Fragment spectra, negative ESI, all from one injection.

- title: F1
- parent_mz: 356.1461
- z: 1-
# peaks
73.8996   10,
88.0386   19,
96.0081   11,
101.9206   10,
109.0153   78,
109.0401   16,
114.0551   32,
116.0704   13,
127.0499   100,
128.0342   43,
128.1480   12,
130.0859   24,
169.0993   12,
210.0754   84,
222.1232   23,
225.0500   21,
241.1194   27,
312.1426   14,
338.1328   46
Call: Mass differences fit H2O to 338.1328. Tentative formulas, best first: C15H22N3O7- 0.66. The first would be C15H23N3O7 as [M-H]-. Assuming C15H22N3O7-: fragment formulas: 338.1328 C15H20N3O6-, 225.0500 C9H9N2O5-, 222.1232 C11H16N3O2-, 210.0754 C10H12NO4-, 169.0993 C13H13-, 130.0859 C6H12NO2-, 128.0342 C5H6NO3-, 127.0499 C5H7N2O2-, 116.0704 C5H10NO2-, 114.0551 C5H8NO2-, 109.0401 C5H5N2O-, 96.0081 C4H2NO2-, 88.0386 C3H6NO2-. RT = 228 s CE 40.

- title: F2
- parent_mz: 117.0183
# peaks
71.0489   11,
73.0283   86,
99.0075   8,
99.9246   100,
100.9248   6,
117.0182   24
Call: C4H5O4-; most likely C4H6O4 as [M-H]-. No structure assigned. The spectrum may be mixed. RT = 228 s CE 40.

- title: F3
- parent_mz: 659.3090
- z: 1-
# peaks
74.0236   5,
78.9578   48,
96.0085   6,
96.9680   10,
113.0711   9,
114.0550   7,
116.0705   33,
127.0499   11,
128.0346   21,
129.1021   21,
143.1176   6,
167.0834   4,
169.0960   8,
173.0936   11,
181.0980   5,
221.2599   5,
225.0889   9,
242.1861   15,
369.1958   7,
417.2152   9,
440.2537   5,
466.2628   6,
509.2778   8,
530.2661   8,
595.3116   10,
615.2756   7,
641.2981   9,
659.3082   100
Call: Mass differences fit C5H7NO3 to 530.2661. Fragments with one fitting formula: 128.0346 C5H6NO3-, 116.0705 C5H10NO2-, 114.0550 C5H8NO2-, 113.0711 C5H9N2O-, 96.0085 C4H2NO2-, 74.0236 C2H4NO2-. RT = 229 s CE 40.

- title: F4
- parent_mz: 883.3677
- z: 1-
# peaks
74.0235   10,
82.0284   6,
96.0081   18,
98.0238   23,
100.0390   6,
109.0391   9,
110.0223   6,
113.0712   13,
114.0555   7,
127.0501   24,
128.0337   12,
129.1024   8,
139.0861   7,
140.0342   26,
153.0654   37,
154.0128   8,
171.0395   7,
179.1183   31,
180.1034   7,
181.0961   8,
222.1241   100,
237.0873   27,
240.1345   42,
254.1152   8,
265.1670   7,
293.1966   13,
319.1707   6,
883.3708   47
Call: Fragments with one fitting formula: 140.0342 C6H6NO3-, 114.0555 C5H8NO2-, 113.0712 C5H9N2O-, 98.0238 C4H4NO2-, 96.0081 C4H2NO2-, 74.0235 C2H4NO2-. RT = 230 s CE 40.

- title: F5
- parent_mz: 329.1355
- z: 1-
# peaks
74.0237   39 C2H4NO2-,
88.0393   20 C3H6NO2-,
102.0563   11 C4H8NO2-,
112.9361   38,
116.0710   14 C5H10NO2-,
128.0346   39 C5H6NO3-,
129.1024   25 C6H13N2O-,
130.0855   51 C6H12NO2-,
182.0811   35 C9H12NO3-,
267.1334   17 C13H19N2O4- loss of CH2O3,
285.1446   24 C13H21N2O5- loss of CO2,
311.0534   16,
329.1312   100 C14H21N2O7- (precursor)
Call: Tentative composition C14H21N2O7-. RT = 228 s CE 40.

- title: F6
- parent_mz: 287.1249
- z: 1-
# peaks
74.0236   26 C2H4NO2-,
76.0283   8,
79.9566   11,
80.9635   13,
86.0238   15 C3H4NO2-,
87.0089   9 C3H3O3-,
96.9208   10,
104.0338   14 C3H6NO3-,
116.0697   13 C5H10NO2-,
130.0860   26 C6H12NO2-,
138.8353   10,
139.0876   11 C7H11N2O-,
156.1018   10 C8H14NO2-,
167.0889   10,
169.0980   11 C8H13N2O2-,
169.1330   15 C9H17N2O-,
182.0822   29,
213.1270   11,
225.1252   22,
257.1125   43 C11H17N2O5- loss of CH2O,
287.1220   100 C12H19N2O6- (precursor)
Call: Tentative composition C12H19N2O6-. Class: Carboxylic acids and derivatives. Another ion of the same compound would help confirm this. RT = 229 s CE 40.

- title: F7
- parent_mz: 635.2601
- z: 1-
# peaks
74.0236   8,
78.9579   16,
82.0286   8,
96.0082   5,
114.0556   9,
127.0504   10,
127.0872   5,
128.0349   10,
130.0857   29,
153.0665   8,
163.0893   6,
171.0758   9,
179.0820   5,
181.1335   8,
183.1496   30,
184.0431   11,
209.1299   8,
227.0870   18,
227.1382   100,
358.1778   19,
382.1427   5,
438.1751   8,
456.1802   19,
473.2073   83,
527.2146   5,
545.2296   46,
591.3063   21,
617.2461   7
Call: Mass differences fit C6H10O5 to 473.2073. Fragments with one fitting formula: 114.0556 C5H8NO2-, 96.0082 C4H2NO2-, 74.0236 C2H4NO2-. RT = 229 s CE 40.

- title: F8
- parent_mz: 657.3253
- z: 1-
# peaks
84.0443   5 C4H6NO-,
102.0554   10 C4H8NO2-,
113.0710   35 C5H9N2O-,
114.0547   38 C5H8NO2-,
115.0868   5 C5H11N2O-,
116.0496   10 C8H6N-,
128.0341   100 C5H6NO3-,
139.0873   7 C7H11N2O-,
146.0626   4,
153.1024   4 C8H13N2O-,
155.1184   7 C8H15N2O-,
163.0875   4 C9H11N2O-,
169.0967   13 C8H13N2O2-,
181.0971   10 C9H13N2O2-,
186.1240   12 C8H16N3O2-,
199.1067   30 C9H15N2O3-,
200.1080   5,
218.8877   4,
243.1086   23 C9H15N4O4-,
265.1656   5,
266.1486   4 C13H20N3O3-,
314.1873   5,
329.1503   8,
413.2261   5,
443.2356   3,
528.2844   10,
639.3177   6,
657.3254   89 C32H45N6O9- (precursor)
Call: [M-H]- of C32H46N6O9; a weak lead is CC(NC(=O)C(N)C(C)C)C(=O)N1CCCC1C(=O)NC(Cc1ccccc1)C(=O)N1CCCC1C(=O)NC(CCC(=O)O)C(=O)O or something close to it. RT = 229 s CE 40.
Candidates for C32H46N6O9 [M-H]-, with the chance of each: CC(NC(=O)C(N)C(C)C)C(=O)N1CCCC1C(=O)NC(Cc1ccccc1)C(=O)N1CCCC1C(=O)NC(CCC(=O)O)C(=O)O: 41%; not listed: 59%

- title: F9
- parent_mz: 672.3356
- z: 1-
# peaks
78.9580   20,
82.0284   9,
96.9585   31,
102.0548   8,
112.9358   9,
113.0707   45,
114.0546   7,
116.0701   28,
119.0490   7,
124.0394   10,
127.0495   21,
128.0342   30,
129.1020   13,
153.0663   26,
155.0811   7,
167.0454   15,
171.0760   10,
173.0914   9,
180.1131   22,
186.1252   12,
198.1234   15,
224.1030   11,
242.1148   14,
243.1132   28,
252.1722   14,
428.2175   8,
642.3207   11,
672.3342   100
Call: Mass differences fit CH2O to 642.3207. Fragments with one fitting formula: 128.0342 C5H6NO3-, 116.0701 C5H10NO2-, 102.0548 C4H8NO2-. RT = 228 s CE 40.

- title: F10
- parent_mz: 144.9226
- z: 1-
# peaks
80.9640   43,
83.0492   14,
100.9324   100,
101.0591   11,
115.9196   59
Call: Reads as inorganic or metal-containing ion. RT = 228 s CE 40.

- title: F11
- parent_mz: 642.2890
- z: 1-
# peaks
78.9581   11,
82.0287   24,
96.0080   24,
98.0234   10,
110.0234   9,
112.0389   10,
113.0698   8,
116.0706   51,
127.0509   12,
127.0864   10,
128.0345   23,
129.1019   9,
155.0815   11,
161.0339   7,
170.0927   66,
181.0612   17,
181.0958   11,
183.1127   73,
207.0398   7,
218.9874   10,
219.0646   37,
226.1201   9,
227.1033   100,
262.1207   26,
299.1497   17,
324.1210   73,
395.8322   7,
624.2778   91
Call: Mass differences fit H2O to 624.2778. Fragments with one fitting formula: 128.0345 C5H6NO3-, 116.0706 C5H10NO2-, 96.0080 C4H2NO2-. RT = 229 s CE 40.

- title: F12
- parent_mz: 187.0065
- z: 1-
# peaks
79.9562   24,
80.9642   4,
107.0491   100 C7H7O- (piece *Oc1ccc(C)cc1),
125.0960   3,
187.0061   80 C7H7O4S- (precursor)
Call: [M-H]- of C7H8O4S, probably p-Cresol sulfate, Cc1ccc(OS(=O)(=O)O)cc1. Class: Organic sulfuric acids and derivatives. RT = 229 s CE 40.
Candidates for C7H8O4S [M-H]-, with the chance of each: p-Cresol sulfate, Cc1ccc(OS(=O)(=O)O)cc1: 74%; o-cresol sulfate, Cc1ccccc1OS(=O)(=O)O: 5%; not listed: 21%

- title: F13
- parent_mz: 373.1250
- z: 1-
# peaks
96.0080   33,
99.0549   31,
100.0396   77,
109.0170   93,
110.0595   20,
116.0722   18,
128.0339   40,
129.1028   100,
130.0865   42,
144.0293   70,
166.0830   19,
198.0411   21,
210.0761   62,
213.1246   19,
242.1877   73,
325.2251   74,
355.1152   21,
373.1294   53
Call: Tentative formulas, best first: C15H21N2O9- 0.70. Assuming C15H21N2O9-: assigned ions: 210.0761 C10H12NO4-, 144.0293 C5H6NO4-, 130.0865 C6H12NO2-, 129.1028 C6H13N2O-, 128.0339 C5H6NO3-, 110.0595 C6H8NO-, 100.0396 C4H6NO2-, 99.0549 C4H7N2O-, 96.0080 C4H2NO2-. RT = 228 s CE 40.

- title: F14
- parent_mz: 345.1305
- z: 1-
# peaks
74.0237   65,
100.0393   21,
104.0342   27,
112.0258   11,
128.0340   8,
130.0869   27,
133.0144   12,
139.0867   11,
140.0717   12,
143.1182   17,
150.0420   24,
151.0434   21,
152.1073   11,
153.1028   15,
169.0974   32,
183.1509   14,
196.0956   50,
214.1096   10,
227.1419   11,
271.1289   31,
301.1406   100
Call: Mass differences fit CO2 to 301.1406, C2H2O3 to 271.1289, C6H8O6 to 169.0974. Fragments with one fitting formula: 153.1028 C8H13N2O-, 140.0717 C7H10NO2-, 130.0869 C6H12NO2-, 128.0340 C5H6NO3-, 104.0342 C3H6NO3-, 100.0393 C4H6NO2-, 74.0237 C2H4NO2-. Tentative formulas, best first: C15H17N6O4- 0.14. RT = 229 s CE 40.

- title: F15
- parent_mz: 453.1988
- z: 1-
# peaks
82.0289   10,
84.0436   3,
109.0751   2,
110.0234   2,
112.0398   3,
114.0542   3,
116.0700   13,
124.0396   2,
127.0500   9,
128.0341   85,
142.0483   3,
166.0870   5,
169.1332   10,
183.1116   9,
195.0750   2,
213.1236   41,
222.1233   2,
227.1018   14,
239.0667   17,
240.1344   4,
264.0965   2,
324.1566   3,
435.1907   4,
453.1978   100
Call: Reads as magnesium adduct ion (MgC18H36NO8Cl-). RT = 229 s CE 40.

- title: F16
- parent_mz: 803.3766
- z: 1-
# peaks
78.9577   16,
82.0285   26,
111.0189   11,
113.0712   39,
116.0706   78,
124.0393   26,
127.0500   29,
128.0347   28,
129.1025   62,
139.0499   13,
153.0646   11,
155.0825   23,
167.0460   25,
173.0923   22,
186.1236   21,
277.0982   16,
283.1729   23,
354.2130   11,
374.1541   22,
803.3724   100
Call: Fragments with one fitting formula: 128.0347 C5H6NO3-, 116.0706 C5H10NO2-, 113.0712 C5H9N2O-. RT = 230 s CE 40.

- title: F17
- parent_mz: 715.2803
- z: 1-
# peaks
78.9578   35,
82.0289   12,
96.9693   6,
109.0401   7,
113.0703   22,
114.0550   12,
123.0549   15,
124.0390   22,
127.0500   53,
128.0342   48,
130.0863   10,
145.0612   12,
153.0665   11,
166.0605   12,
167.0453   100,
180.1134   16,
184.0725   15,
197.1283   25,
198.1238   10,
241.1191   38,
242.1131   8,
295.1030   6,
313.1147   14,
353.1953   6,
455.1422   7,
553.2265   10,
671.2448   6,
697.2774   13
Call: Mass differences fit C6H10O5 to 553.2265. Fragments with one fitting formula: 128.0342 C5H6NO3-, 114.0550 C5H8NO2-, 82.0289 C4H4NO-. Tentative formulas, best first: C27H48N4O16P- 0.09. RT = 229 s CE 40.

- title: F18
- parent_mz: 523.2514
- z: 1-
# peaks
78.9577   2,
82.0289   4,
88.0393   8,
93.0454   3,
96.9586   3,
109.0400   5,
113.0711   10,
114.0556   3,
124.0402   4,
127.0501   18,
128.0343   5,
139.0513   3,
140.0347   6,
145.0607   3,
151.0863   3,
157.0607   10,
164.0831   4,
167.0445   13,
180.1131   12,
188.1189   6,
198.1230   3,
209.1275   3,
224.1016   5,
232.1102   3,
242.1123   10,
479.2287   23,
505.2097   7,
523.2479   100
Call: Fragments with one fitting formula: 128.0343 C5H6NO3-, 124.0402 C6H6NO2-, 114.0556 C5H8NO2-, 113.0711 C5H9N2O-, 88.0393 C3H6NO2-, 82.0289 C4H4NO-. RT = 228 s CE 40.

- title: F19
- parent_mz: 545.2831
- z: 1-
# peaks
74.0238   5 C2H4NO2-,
78.9581   13,
88.0395   5 C3H6NO2-,
110.0595   5 C6H8NO-,
114.0573   4,
116.0707   17 C5H10NO2-,
127.0496   5 C5H7N2O2-,
128.0335   14 C5H6NO3-,
129.1034   6 C6H13N2O-,
130.0873   6 C6H12NO2-,
141.1041   4,
153.0666   6 C7H9N2O2-,
169.1022   6 C13H13-,
169.1346   18 C9H17N2O-,
183.1122   4 C9H15N2O2-,
213.1237   53 C10H17N2O3-,
215.0661   13 C8H11N2O5-,
226.1576   9 C16H20N-,
227.1007   5 C10H15N2O4-,
270.1447   4 C12H20N3O4-,
324.1481   4,
328.1540   4,
383.2281   38 C18H31N4O5-,
425.2412   27,
455.2465   20 C21H35N4O7- loss of C3H6O3,
527.2412   12,
535.6459   4,
545.2825   100 C24H41N4O10- (precursor)
Call: C24H41N4O10-; most likely C24H42N4O10 as [M-H]-. No structure assigned. RT = 229 s CE 40.
